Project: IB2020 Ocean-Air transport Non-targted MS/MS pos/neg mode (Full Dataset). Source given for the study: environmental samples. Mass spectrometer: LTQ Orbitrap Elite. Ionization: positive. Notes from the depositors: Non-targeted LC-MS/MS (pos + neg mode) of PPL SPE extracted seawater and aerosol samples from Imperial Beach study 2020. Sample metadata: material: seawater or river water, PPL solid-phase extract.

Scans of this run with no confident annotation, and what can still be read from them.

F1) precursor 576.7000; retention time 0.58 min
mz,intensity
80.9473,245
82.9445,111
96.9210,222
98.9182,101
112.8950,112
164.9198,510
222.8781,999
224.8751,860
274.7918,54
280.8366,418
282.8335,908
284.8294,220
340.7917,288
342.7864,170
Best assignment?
Reads as inorganic or metal-containing ion.

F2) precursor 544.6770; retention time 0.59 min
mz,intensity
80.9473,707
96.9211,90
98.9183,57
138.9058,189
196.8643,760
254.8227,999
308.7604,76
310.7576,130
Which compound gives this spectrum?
Reads as inorganic or metal-containing ion.

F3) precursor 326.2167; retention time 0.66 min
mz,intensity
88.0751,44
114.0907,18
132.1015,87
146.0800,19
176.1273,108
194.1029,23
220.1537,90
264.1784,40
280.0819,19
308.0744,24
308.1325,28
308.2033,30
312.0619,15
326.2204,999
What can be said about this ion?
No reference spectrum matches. Formula candidates: C14H32NO7+ (score 0.91, explains 56%). Under C14H32NO7+: main product ions: 264.1784 C12H26NO5+, 220.1537 C10H22NO4+, 176.1273 C8H18NO3+, 146.0800 C6H12NO3+, 132.1015 C6H14NO2+, 114.0907 C6H12NO+, 88.0751 C4H10NO+.

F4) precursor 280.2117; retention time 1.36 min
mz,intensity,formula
128.1065,21,C7H14NO+
146.1170,13,C7H16NO2+
186.1487,14,C10H20NO2+ (C3H10O3 lost)
204.1587,313,C10H22NO3+ (C3H8O2 lost)
234.0754,21,
262.0685,25,
262.1050,32,
262.2003,138,C13H28NO4+ (H2O lost)
280.2118,999,C13H30NO5+ precursor
What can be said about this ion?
Likely formula C13H29NO5 ([M+H]+, ion C13H30NO5+).

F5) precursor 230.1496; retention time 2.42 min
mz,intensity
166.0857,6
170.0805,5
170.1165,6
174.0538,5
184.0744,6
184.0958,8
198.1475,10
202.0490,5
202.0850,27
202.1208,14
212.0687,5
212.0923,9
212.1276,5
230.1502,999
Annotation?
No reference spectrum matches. No formula scored well. By mass alone: 170.1165 C9H16NO2+, 170.0805 C8H12NO3+.

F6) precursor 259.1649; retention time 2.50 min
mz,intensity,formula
114.0908,731,C6H12NO+
131.1179,52,C6H15N2O+
185.0941,103,
212.0946,51,
213.0886,115,
213.1268,70,
217.0867,56,
217.1174,999,C9H17N2O4+ (C3H6 lost)
224.1278,134,C12H18NO3+ (H2O + NH3 lost)
231.1130,105,
241.0610,52,
241.0966,59,
241.1329,60,
241.1528,237,C12H21N2O3+ (H2O lost)
Annotation?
Likely formula C12H22N2O4 ([M+H]+, ion C12H23N2O4+). A better scan would help confirm this.
Candidates for C12H22N2O4 [M+H]+, with the chance of each: NC(=O)CCCCCNC(=O)CCCCC(=O)O (in silico) (13%) | not listed (87%)

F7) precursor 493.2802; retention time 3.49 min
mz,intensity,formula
87.0435,32,C4H7O2+
98.0958,27,C6H12N+
129.1380,23,C7H17N2+
155.1172,66,C8H15N2O+
214.1905,98,C11H24N3O+
229.2013,126,C11H25N4O+
251.0692,60,C16H11O3+
265.0848,188,C17H13O3+
322.1415,31,C20H20NO3+
419.1946,28,C25H27N2O4+ (C3H10N2 lost)
450.2365,78,C26H32N3O4+ (C2H5N lost)
464.2523,146,C27H34N3O4+ (CH3N lost)
476.2518,55,C28H34N3O4+ (NH3 lost)
493.2778,999,C28H37N4O4+ precursor
Which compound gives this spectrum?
[M+H]+ of C28H36N4O4; a weak lead is O=C1C2c3cc(ccc3OC2c2ccc(O)cc2)C2CC(O)=NCCCN1CCCCNCCCN2 or something close to it.
Candidates for C28H36N4O4 [M+H]+, with the chance of each: O=C1C2c3cc(ccc3OC2c2ccc(O)cc2)C2CC(O)=NCCCN1CCCCNCCCN2 (35%) | O=C1CC2NCCCNCCCCN(CCCN1)C(=O)C=Cc1ccc(O)c(c1)Oc1ccc2cc1 (12%) | O=C1CC2NCCCNCCCCN(CCCN1)C(=O)C1c3c(cccc32)OC1c1ccc(O)cc1 (11%) | O=C1CC2NCCCCNCCCN(CCCN1)C(=O)C1c3cc2ccc3OC1c1ccc(O)cc1 (6%) | not listed (36%)

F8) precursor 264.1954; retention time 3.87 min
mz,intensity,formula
58.0647,999,C3H8N+
246.1113,67,
246.1843,54,C16H24NO+ (H2O lost)
264.1949,933,C16H26NO2+ precursor
Identity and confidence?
Ion formula probably C16H26NO2+. A better scan would help confirm this.
Candidates for C16H25NO2 [M+H]+, with the chance of each: Tramadol, COc1cccc(C2(O)CCCCC2CN(C)C)c1 (31%) | Desvenlafaxine, CN(C)CC(c1ccc(O)cc1)C1(O)CCCCC1 (5%) | not listed (64%)

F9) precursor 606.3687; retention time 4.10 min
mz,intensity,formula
87.0432,47,C4H7O2+
89.0591,79,C4H9O2+
98.0958,65,
103.0382,45,C4H7O3+
113.0589,48,C6H9O2+
116.0700,142,
116.1064,123,
133.0854,97,C6H13O3+
158.1170,999,C8H16NO2+
Annotation?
The ion is C26H56NO14+. A better scan would help confirm this.

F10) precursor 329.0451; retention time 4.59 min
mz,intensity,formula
158.9756,164,C7H5Cl2+
204.9815,10,C8H7Cl2O2+
255.0077,39,C11H9Cl2N2O+ (C3H6O2 lost)
261.0071,9,C11H11Cl2O3+ (C3H4N2 lost)
283.1279,9,
329.0439,999,C14H15Cl2N2O3+ precursor
Identity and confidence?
Tentatively OCC1COC(Cn2ccnc2)(c2ccc(Cl)cc2Cl)O1 (C14H14Cl2N2O3, [M+H]+).
Candidates for C14H14Cl2N2O3 [M+H]+, with the chance of each: OCC1COC(Cn2ccnc2)(c2ccc(Cl)cc2Cl)O1 (66%) | not listed (34%)

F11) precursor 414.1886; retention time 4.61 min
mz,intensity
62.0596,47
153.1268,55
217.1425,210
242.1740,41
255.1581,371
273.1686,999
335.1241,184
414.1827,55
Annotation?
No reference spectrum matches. Formula candidates: C16H33NO9P+ (score 0.61, explains 85%); C21H29NNaO6+ (score 0.17, explains 89%). Under C16H33NO9P+: fragment formulas: 335.1241 C14H24O7P+, 273.1686 C14H25O5+, 255.1581 C14H23O4+, 242.1740 C13H24NO3+, 217.1425 C11H21O4+, 153.1268 C10H17O+, 62.0596 C2H8NO+. Losses from the precursor: C2H8NO4P to 273.1686.

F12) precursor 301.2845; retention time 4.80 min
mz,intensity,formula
238.2161,53,C15H28NO+ (C2H9NO lost)
255.1353,36,
256.2262,574,C15H30NO2+ (C2H7N lost)
283.1329,30,
283.2724,38,C17H35N2O+ (H2O lost)
301.2837,999,C17H37N2O2+ precursor
Annotation?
Ion formula probably C17H37N2O2+.

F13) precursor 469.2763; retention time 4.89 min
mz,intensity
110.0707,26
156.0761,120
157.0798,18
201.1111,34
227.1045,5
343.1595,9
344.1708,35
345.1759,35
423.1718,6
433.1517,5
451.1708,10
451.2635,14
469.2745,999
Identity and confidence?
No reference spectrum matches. Formula candidates: C21H37N6O6+ (score 0.40, explains 78%). Losses from the precursor: H2O to 451.2635. By mass alone: 156.0761 C6H10N3O2+, 110.0707 C5H8N3+. Commonly read as 110.0707 (histidine immonium), though other structures fit.

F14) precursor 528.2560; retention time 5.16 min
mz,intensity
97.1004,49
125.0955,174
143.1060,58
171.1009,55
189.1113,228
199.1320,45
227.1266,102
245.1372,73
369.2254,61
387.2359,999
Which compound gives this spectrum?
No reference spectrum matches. Formula candidates: C22H43NO11P+ (score 0.55, explains 100%); C27H39NNaO8+ (score 0.36, explains 100%). Under C22H43NO11P+: peaks explained: 387.2359 C20H35O7+, 369.2254 C20H33O6+, 245.1372 C12H21O5+, 227.1266 C12H19O4+, 199.1320 C11H19O3+, 189.1113 C9H17O4+, 171.1009 C9H15O3+, 143.1060 C8H15O2+, 125.0955 C8H13O+, 97.1004 C7H13+. Losses from the precursor: C2H8NO4P to 387.2359.

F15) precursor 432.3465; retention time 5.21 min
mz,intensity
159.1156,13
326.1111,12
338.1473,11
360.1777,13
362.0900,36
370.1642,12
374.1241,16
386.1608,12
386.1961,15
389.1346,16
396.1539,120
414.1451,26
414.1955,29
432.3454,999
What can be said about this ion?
The ion is C27H46NO3+.

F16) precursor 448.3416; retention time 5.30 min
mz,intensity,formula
273.2203,52,C19H29O+
402.1944,42,
430.1882,61,
430.3299,999,C27H44NO3+ (H2O lost)
448.3391,81,C27H46NO4+ precursor
Which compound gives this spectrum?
The ion is C27H46NO4+. A better scan would help confirm this.

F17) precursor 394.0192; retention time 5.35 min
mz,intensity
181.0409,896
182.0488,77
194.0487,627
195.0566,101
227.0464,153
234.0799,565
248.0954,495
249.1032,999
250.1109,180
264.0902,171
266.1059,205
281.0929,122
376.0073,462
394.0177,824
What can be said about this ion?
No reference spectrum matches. Formula candidates: C18H18BrClNO2+ (score 0.14, explains 73%). Losses from the precursor: H2O to 376.0073.

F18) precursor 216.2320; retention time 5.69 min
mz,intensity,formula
184.1325,76,
198.2208,999,C13H28N+ (H2O lost)
216.2312,760,C13H30NO+ precursor
Which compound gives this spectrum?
A weak lead: SPB 13:0;O, C13H29NO, [M+H]+.

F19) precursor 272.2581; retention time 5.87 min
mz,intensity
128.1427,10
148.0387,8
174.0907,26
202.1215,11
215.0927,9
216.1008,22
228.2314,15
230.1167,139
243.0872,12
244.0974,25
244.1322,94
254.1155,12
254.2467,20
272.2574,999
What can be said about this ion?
Ion formula probably C16H34NO2+.

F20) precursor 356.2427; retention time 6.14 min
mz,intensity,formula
135.1161,138,C10H15+
153.1266,913,C10H17O+
197.0805,41,C10H13O4+
356.2422,999,C19H34NO5+ precursor
Which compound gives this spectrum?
Ion formula probably C19H34NO5+.

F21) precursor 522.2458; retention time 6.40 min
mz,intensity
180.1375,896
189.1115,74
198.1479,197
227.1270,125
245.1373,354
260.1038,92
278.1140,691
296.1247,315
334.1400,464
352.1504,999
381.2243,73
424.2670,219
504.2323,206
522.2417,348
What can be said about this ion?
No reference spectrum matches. Formula candidates: C28H37NNaO7+ (score 0.58, explains 95%). The first would be C28H37NO7 as [M+Na]+. Under C28H37NNaO7+: fragment formulas: 504.2323 C28H35NNaO6+, 352.1504 C19H23NNaO4+, 334.1400 C19H21NNaO3+, 296.1247 C16H19NNaO3+, 278.1140 C16H17NNaO2+, 260.1038 C16H15NNaO+, 245.1373 C12H21O5+, 227.1270 C12H19O4+, 198.1479 C11H20NO2+, 189.1115 C9H17O4+, 180.1375 C11H18NO+. Losses from the precursor: H2O to 504.2323.

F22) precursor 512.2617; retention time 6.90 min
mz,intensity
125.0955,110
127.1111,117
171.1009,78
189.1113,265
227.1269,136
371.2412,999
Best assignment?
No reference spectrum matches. Formula candidates: C27H39NNaO7+ (score 0.61, explains 84%). The first would be C27H39NO7 as [M+Na]+. Under C27H39NNaO7+: fragments: 371.2412 C20H35O6+, 227.1269 C12H19O4+, 189.1113 C9H17O4+, 171.1009 C9H15O3+, 127.1111 C8H15O+, 125.0955 C8H13O+.

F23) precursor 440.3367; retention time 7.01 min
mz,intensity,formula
77.9064,65,
133.1008,78,C10H13+
145.0857,104,C7H13O3+
149.0958,57,C10H13O+
179.1059,61,C11H15O2+
184.1332,69,C10H18NO2+
310.2003,242,C17H28NO4+
330.2792,67,
348.2880,217,C22H38NO2+ (C3H8O3 lost)
366.2986,245,C22H40NO3+ (C3H6O2 lost)
404.2742,78,
422.3234,114,C25H44NO4+ (H2O lost)
431.9957,107,
440.3367,999,C25H46NO5+ precursor
What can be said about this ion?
Ion formula probably C25H46NO5+.

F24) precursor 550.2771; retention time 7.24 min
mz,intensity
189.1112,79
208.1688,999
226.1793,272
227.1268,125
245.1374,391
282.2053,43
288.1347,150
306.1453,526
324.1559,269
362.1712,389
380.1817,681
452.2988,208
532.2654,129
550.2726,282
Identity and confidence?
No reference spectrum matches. Formula candidates: C25H45NO10P+ (score 0.73, explains 93%); C30H41NNaO7+ (score 0.19, explains 89%). The first would be C25H44NO10P as [M+H]+. Under C25H45NO10P+: fragment formulas: 532.2654 C25H43NO9P+, 452.2988 C25H42NO6+, 380.1817 C16H31NO7P+, 362.1712 C16H29NO6P+, 324.1559 C13H27NO6P+, 306.1453 C13H25NO5P+, 288.1347 C13H23NO4P+, 282.2053 C16H28NO3+, 245.1374 C12H21O5+, 227.1268 C12H19O4+, 226.1793 C13H24NO2+, 208.1688 C13H22NO+, 189.1112 C9H17O4+. Losses from the precursor: H2O to 532.2654, H3PO4 to 452.2988.

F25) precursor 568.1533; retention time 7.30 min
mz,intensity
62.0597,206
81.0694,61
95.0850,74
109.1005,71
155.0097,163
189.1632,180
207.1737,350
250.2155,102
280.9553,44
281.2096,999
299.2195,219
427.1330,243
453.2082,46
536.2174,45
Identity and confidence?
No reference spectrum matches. Formula candidates: C20H31N3O14P+ (score 0.40, explains 85%). Losses from the precursor: C2H8NO4P to 427.1330. By mass alone: 109.1005 C8H13+, 95.0850 C7H11+, 81.0694 C6H9+, 62.0597 C2H8NO+.

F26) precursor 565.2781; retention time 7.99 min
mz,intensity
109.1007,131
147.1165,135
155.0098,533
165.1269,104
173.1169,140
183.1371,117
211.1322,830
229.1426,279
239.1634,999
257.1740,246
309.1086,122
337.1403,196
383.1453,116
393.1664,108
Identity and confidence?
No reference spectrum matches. Formula candidates: C31H42NaO8+ (score 0.10, explains 100%). By mass alone: 173.1169 C9H17O3+, 165.1269 C11H17O+, 147.1165 C11H15+, 109.1007 C8H13+.

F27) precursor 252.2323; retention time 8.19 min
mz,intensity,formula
98.0595,450,C5H8NO+
192.1469,40,
206.1181,34,
234.1151,37,
234.1554,36,
249.0651,39,
252.2309,999,C16H30NO+ precursor
Annotation?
Ion formula probably C16H30NO+.

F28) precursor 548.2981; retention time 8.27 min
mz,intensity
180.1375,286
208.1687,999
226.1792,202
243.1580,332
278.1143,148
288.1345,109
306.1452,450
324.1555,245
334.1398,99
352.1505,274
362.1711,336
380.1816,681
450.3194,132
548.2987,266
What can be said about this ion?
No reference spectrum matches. Formula candidates: C26H47NO9P+ (score 0.72, explains 98%). The first would be C26H46NO9P as [M+H]+. Under C26H47NO9P+: fragment formulas: 450.3194 C26H44NO5+, 380.1816 C16H31NO7P+, 362.1711 C16H29NO6P+, 352.1505 C14H27NO7P+, 334.1398 C14H25NO6P+, 324.1555 C13H27NO6P+, 306.1452 C13H25NO5P+, 288.1345 C13H23NO4P+, 278.1143 C11H21NO5P+, 243.1580 C13H23O4+, 226.1792 C13H24NO2+, 208.1687 C13H22NO+, 180.1375 C11H18NO+. Losses from the precursor: H3PO4 to 450.3194.

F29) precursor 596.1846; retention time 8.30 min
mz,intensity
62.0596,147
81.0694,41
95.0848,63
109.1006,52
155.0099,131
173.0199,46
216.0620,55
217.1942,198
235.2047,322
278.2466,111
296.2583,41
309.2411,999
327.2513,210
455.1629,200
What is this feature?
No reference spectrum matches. Formula candidates: C22H35N3O14P+ (score 0.10, explains 97%). Losses from the precursor: C2H8NO4P to 455.1629. By mass alone: 109.1006 C8H13+, 95.0848 C7H11+, 62.0596 C2H8NO+.
